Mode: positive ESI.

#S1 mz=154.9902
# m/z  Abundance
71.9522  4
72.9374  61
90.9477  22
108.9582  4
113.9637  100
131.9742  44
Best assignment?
Reads as inorganic or metal-containing ion. Estimated probability 0.80. RT = 3.0 min

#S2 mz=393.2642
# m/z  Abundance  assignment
81.0700  4  C6H9+
107.0859  15  C8H11+
109.1018  6  C8H13+
133.1015  16  C10H13+
145.1017  7  C11H13+
147.1178  5  C11H15+
267.2118  5  C20H27+
293.2299  5
309.2215  6  C22H29O+ (CH8O4 lost)
311.2375  7  C22H31O+ (CH6O4 lost)
321.2212  8  C23H29O+ (H8O4 lost)
339.2328  8  C23H31O2+ (3 H2O lost)
393.2635  100  C23H37O5+ (precursor)
Annotation?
Tentative composition C23H37O5+. Estimated probability 0.76. RT = 3.1 min.
Candidates for C23H36O5 [M+H]+, with the chance of each: CC(CCC(=O)O)C1CCC2C3CCC4CC(O)CCC4(C)C3C(=O)C(O)C12: 0.14; 20,22-dihydrodigoxigenin, CC12CCC(O)CC1CCC1C2CC(O)C2(C)C(C3COC(=O)C3)CCC12O: 0.07; CC(CCC(=O)O)C1CCC2C(C=O)C(C3(C)CCC(O)CC3=O)CCC12C: 0.05; not listed: 0.74

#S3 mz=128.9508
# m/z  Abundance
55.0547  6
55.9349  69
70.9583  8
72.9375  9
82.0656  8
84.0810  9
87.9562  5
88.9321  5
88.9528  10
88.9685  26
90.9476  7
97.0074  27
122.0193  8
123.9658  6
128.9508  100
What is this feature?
Reads as inorganic or metal-containing ion. Estimated probability 0.80. RT = 3.1 min

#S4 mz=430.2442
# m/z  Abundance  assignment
76.0089  6
110.8529  5
123.1172  7  C9H15+
159.0653  25  C7H11O4+
216.1233  100  C10H18NO4+
242.1389  7  C12H20NO4+
430.2383  14
Identity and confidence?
Likely COC(=O)CCC(=O)OCCN1C(C)(C)CC(OC(=O)CCC(=O)OC)CC1(C)C (C21H35NO8, [M+H]+). Estimated probability 0.76. RT = 3.1 min.
Candidates for C21H35NO8 [M+H]+, with the chance of each: COC(=O)CCC(=O)OCCN1C(C)(C)CC(OC(=O)CCC(=O)OC)CC1(C)C: 0.76; not listed: 0.24

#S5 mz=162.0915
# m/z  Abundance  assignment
84.9599  7
116.9662  2
119.0858  2
121.9580  8
139.9821  11
140.0298  3
144.0807  100  C10H10N+ (H2O lost)
145.0834  5
162.0914  28  C10H12NO+ (precursor)
Which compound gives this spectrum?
Likely Indole-3-ethanol, OCCc1c[nH]c2ccccc12 (C10H11NO, [M+H]+). Class: Indoles and derivatives. Estimated probability 0.73. RT = 3.2 min.
Candidates for C10H11NO [M+H]+, with the chance of each: Indole-3-ethanol, OCCc1c[nH]c2ccccc12: 0.73; not listed: 0.27

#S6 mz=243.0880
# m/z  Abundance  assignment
172.0869  22  C10H10N3+ (C2HNO2 lost)
174.9005  4
216.0776  15  C11H10N3O2+ (HCN lost)
235.2662  4
243.0877  100  C12H11N4O2+ (precursor)
What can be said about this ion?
Tentatively lumichrome, Cc1cc2nc3[nH]c(=O)[nH]c(=O)c3nc2cc1C (C12H10N4O2, [M+H]+). Class: Pteridines and derivatives. Estimated probability 0.66. RT = 3.2 min.
Candidates for C12H10N4O2 [M+H]+, with the chance of each: lumichrome, Cc1cc2nc3[nH]c(=O)[nH]c(=O)c3nc2cc1C: 0.66; 6,9-dimethyl-1H-benzo[g]pteridine-2,4-dione, Cc1ccc(C)c2nc3c(=O)[nH]c(=O)[nH]c3nc12: 0.04; not listed: 0.30

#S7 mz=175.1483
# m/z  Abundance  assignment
81.0702  8  C6H9+ (C7H10 lost)
92.9004  7
105.0700  11  C8H9+ (C5H10 lost)
107.0498  7
119.0853  43  C9H11+ (C4H8 lost)
125.0020  8
130.0651  79
132.9039  7
133.1011  62  C10H13+ (C3H6 lost)
134.9542  8
147.1163  9  C11H15+ (C2H4 lost)
151.9370  16
152.9653  9
153.0497  7
175.1484  100  C13H19+ (precursor)
What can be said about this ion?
Ion formula C13H19+; adduct and structure open. A better scan would help confirm this. Estimated probability 0.98. RT = 3.2 min

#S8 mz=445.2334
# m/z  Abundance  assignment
72.0811  61  C4H10N+
89.1074  2
137.0597  55  C8H9O2+
179.0708  15  C10H11O3+
249.1606  3
250.1437  100  C14H20NO3+
251.1482  7
267.1702  71  C14H23N2O3+
267.1992  2
268.1733  8
394.2498  2
445.2334  18  C24H33N2O6+ (precursor)
What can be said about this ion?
Tentatively JBIR-94, COc1cc(CCC(=O)NCCCCNC(=O)CCc2ccc(O)c(OC)c2)ccc1O (C24H32N2O6, [M+H]+). Class: Phenols. Estimated probability 0.70. RT = 3.4 min.
Candidates for C24H32N2O6 [M+H]+, with the chance of each: JBIR-94, COc1cc(CCC(=O)NCCCCNC(=O)CCc2ccc(O)c(OC)c2)ccc1O: 0.70; not listed: 0.30

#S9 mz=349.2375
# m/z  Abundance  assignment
81.0701  4  C6H9+
93.0701  4  C7H9+
107.0854  8  C8H11+
121.1011  4  C9H13+
133.1011  6  C10H13+
135.1169  5  C10H15+
145.1015  4  C11H13+
147.1169  6  C11H15+
157.1012  6  C12H13+
159.1169  6  C12H15+
169.1010  4  C13H13+
171.1165  4  C13H15+
187.1114  4  C13H15O+
241.1951  6  C18H25+
267.2102  4  C20H27+ (CH6O4 lost)
283.2060  10  C20H27O+ (CH6O3 lost)
295.2052  8  C21H27O+ (3 H2O lost)
296.0991  5
301.2159  15  C20H29O2+ (CH4O2 lost)
313.2148  8
331.2269  6  C21H31O3+ (H2O lost)
349.2373  100  C21H33O4+ (precursor)
Which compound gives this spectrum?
Tentatively Alfadolone, CC12CC(=O)C3C(CCC4CC(O)CCC43C)C1CCC2C(=O)CO (C21H32O4, [M+H]+). Class: Steroids and steroid derivatives. Estimated probability 0.61. RT = 3.4 min.
Candidates for C21H32O4 [M+H]+, with the chance of each: Alfadolone, CC12CC(=O)C3C(CCC4CC(O)CCC43C)C1CCC2C(=O)CO: 0.61; CC(=O)C1(O)CCC2C3CCC4CC(O)CCC4(C)C3C(=O)CC21C: 0.07; CC12CCCCC1CCC1C2C2CC3(C(O)O2)C(C(=O)CO)CCC13: 0.05; CC12CCC(O)CC1CCC1C2C(=O)CC2(C)C1CCC(=O)C2(C)O: 0.04; not listed: 0.23

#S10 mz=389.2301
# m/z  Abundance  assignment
55.9464  1
56.9397  1
131.1165  1
207.9798  1
313.9238  1
371.2191  25  C21H32NaO4+ (H2O lost)
372.2232  3
389.2298  100  C21H34NaO5+ (precursor)
Which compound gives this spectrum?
Tentatively Arbaprostil, CCCCCC(C)(O)C=CC1C(O)CC(=O)C1CC=CCCCC(=O)O (C21H34O5, [M+Na]+). Estimated probability 0.55. RT = 3.4 min.
Candidates for C21H34O5 [M+Na]+, with the chance of each: Arbaprostil, CCCCCC(C)(O)C=CC1C(O)CC(=O)C1CC=CCCCC(=O)O: 0.55; not listed: 0.45

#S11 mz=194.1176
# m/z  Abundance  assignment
58.0656  21  C3H8N+
71.9520  6
84.9596  1
107.0492  2
111.9686  2
112.9779  2
118.0112  1
121.0655  2
130.9890  3
135.0440  57  C8H7O2+ (C3H9N lost)
194.1175  100  C11H16NO2+ (precursor)
What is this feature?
Tentatively (4-carboxyphenyl)methyl-trimethylazanium, C[N+](C)(C)Cc1ccc(C(=O)O)cc1 (C11H16NO2, [M]+). Estimated probability 0.57. RT = 3.5 min.
Candidates for C11H16NO2 [M]+, with the chance of each: (4-carboxyphenyl)methyl-trimethylazanium, C[N+](C)(C)Cc1ccc(C(=O)O)cc1: 0.57; (3-carboxyphenyl)methyl-trimethylazanium, C[N+](C)(C)Cc1cccc(C(=O)O)c1: 0.06; not listed: 0.37

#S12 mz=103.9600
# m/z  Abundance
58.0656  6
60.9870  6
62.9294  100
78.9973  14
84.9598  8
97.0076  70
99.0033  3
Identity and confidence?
Reads as inorganic or metal-containing ion. Estimated probability 0.80. RT = 3.5 min

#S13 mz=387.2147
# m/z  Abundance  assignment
106.9653  3
119.1393  3
160.2016  3
183.2126  3
299.8283  3
369.2039  18  C21H30NaO4+ (H2O lost)
387.2140  100  C21H32NaO5+ (precursor)
Which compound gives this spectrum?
Tentative composition C21H32NaO5+. Estimated probability 0.79. RT = 3.5 min

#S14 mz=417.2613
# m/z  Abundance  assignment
52.3767  2
55.3223  2
179.4325  3
202.5156  3
368.5986  3
399.2499  16  C23H36NaO4+ (H2O lost)
417.2618  100  C23H38NaO5+ (precursor)
What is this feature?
Tentative composition C23H38NaO5+. A better scan would help confirm this. Estimated probability 0.87. RT = 3.5 min.
Candidates for C23H38O5 [M+Na]+, with the chance of each: CCCC(C)(C)CCC(O)C=CC1C(O)CC(=O)C1CC=CCCCC(=O)O: 0.17; Butaprost (free acid), CCCC1(C(O)CC=CC2C(O)CC(=O)C2CCCCCCC(=O)O)CCC1: 0.04; CCC(C)C(C)CCC(O)C=CC1C(O)CC(=O)C1CC=CCCCC(=O)O: 0.03; not listed: 0.76

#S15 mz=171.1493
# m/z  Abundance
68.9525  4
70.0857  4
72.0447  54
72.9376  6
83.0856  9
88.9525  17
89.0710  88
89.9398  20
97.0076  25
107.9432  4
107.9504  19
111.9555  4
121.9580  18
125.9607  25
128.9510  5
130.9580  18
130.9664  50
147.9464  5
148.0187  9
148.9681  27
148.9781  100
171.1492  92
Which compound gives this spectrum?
Tentative composition C9H19N2O+. Much of the strong signal is not assigned to this ion. RT = 3.5 min

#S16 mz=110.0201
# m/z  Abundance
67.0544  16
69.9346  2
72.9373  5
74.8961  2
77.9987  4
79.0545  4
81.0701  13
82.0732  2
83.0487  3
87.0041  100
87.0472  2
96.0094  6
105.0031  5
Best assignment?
Likely magnesium adduct ion: MgC2H4N3O+. A better scan would help confirm this. Estimated probability 0.90. RT = 3.5 min

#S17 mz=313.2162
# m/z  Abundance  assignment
85.0649  48  C5H9O+
105.0698  5  C8H9+
107.0853  7  C8H11+
133.1020  7  C10H13+
145.1012  9  C11H13+
149.1328  5  C11H17+
159.1165  6  C12H15+
171.1170  6  C13H15+
173.0963  10  C12H13O+
175.1114  7  C12H15O+
183.1172  6  C14H15+
185.1332  5  C14H17+
187.1105  5
225.1642  11  C17H21+ (C4H8O2 lost)
231.1377  8  C15H19O2+ (C6H10 lost)
237.1642  9  C18H21+ (C3H8O2 lost)
255.1740  7  C18H23O+ (C3H6O lost)
277.1942  7  C21H25+ (2 H2O lost)
285.1838  62
295.2055  28  C21H27O+ (H2O lost)
299.7747  5
313.2156  100  C21H29O2+ (precursor)
Best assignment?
Ion formula C21H29O2+; adduct and structure open. Class: Steroids and steroid derivatives. Estimated probability 1.00. RT = 3.6 min.
Candidates for C21H28O2 [M+H]+, with the chance of each: dydrogesterone, CC(=O)C1CCC2C3C=CC4=CC(=O)CCC4(C)C3CCC12C: 0.37; CC(=O)C1CCC2C3C(=O)C=C4C=CCCC4(C)C3CCC12C: 0.15; CC(=O)C1CCC2C3CC=C4C=CCCC4(C)C3C(=O)CC12C: 0.12; CC(=O)C1CCC2C3CC(=O)C4=CC=CCC4(C)C3CCC12C: 0.07; CC(=O)C1CCC2C3C=CC4=CCC(=O)CC4(C)C3CCC12C: 0.04; not listed: 0.25

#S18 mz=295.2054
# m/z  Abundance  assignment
55.0552  5  C4H7+
131.0861  7  C10H11+
131.8598  6
237.1637  8  C18H21+ (C3H6O lost)
239.1418  17
277.1949  11  C21H25+ (H2O lost)
295.2058  100  C21H27O+ (precursor)
Identity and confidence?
Tentative composition C21H27O+. Estimated probability 0.83. RT = 3.6 min.
Candidates for C21H26O [M+H]+, with the chance of each: CC1CC=C2C3=C(CCC21)C1(C)CCC(=O)C=C1C1(CC1)C3: 0.16; C=C1C(=O)C2C(=CC=C3CCCCC32)C2=C1CCC(C)(C)C2: 0.11; 4-benzylidene-2,6-ditert-butylcyclohexa-2,5-dien-1-one, CC(C)(C)C1=CC(=Cc2ccccc2)C=C(C(C)(C)C)C1=O: 0.03; not listed: 0.70

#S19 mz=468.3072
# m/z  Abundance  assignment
59.0230  5
110.0713  57  C5H8N3+
156.0766  100  C6H10N3O2+
193.8421  7
330.9006  8
468.3071  34  C24H42N3O6+ (precursor)
What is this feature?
Tentative composition C24H42N3O6+. Class: Carboxylic acids and derivatives. Estimated probability 0.90. RT = 3.6 min.
Candidates for C24H41N3O6 [M+H]+, with the chance of each: CCCCCCCCC1OOC(CCCCCCCC(=O)NC(Cc2cnc[nH]2)C(=O)O)O1 (in silico): 0.10; not listed: 0.90

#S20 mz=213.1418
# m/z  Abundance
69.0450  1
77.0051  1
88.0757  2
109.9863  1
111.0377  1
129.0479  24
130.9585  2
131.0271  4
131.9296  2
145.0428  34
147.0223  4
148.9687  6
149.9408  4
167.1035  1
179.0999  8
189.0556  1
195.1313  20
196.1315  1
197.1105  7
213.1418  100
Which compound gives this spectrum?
Reads as inorganic or metal-containing ion. A better scan would help confirm this. Estimated probability 0.78. RT = 3.6 min

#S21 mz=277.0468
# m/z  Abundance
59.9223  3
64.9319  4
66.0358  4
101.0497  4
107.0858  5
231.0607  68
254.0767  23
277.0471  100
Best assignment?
Ion formula C15H10NaO4+; adduct and structure open. Another ion of the same compound would help confirm this. RT = 3.7 min

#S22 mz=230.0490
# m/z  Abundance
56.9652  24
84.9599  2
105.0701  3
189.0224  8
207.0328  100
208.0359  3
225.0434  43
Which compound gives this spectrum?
Reads as siloxane background ion. Estimated probability 0.95. RT = 3.7 min

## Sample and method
Sample origin: Rattus
MS platform: Q Exactive
Study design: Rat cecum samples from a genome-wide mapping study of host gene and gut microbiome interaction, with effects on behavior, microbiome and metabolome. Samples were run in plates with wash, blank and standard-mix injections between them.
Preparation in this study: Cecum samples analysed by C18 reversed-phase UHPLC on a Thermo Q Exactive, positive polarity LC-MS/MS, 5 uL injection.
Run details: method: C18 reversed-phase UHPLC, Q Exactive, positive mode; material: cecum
Data set: SEED - Rat Cecum
Repository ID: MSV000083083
